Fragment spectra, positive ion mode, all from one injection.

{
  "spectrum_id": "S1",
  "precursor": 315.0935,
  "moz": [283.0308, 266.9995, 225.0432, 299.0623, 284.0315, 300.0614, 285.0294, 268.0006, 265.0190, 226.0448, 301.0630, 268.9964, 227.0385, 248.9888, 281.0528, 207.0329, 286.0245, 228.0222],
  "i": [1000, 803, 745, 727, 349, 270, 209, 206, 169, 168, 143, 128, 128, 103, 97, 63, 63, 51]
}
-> Reads as siloxane background ion. (p = 0.95). RT 438 s.

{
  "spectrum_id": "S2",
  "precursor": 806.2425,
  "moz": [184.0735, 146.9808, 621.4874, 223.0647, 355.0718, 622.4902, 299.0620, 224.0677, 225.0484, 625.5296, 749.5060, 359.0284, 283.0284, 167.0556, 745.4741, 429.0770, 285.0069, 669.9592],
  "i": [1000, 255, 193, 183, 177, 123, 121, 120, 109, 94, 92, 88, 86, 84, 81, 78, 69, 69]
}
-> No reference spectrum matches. No confident formula. RT 502 s.

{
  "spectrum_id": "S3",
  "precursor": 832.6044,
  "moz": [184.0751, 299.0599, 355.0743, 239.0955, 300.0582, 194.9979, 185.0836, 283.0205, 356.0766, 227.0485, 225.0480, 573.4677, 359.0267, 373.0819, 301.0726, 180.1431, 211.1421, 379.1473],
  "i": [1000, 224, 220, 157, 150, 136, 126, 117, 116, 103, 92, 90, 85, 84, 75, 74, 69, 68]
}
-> A weak lead: PS 39:1, C45H86NO10P, [M+H]+. (p = 0.65). RT 406 s.
Assigned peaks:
  283.0205 = C8H12O9P+
  185.0836 = C12H11NO+•
  184.0751 = C12H10NO+

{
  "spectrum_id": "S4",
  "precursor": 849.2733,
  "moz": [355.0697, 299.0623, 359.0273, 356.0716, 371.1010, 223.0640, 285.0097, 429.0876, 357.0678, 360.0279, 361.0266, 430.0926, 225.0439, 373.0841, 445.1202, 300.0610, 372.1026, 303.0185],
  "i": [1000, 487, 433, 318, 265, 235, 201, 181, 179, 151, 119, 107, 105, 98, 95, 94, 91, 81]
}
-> Reads as siloxane background ion. (p = 0.95). RT 660 s.

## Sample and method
Mass spectrometer: maXis
Method: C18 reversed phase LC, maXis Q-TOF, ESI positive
Run type: blank
Title: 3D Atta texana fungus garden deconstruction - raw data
Keywords: Atta texana, Fungus-growing Atta texana
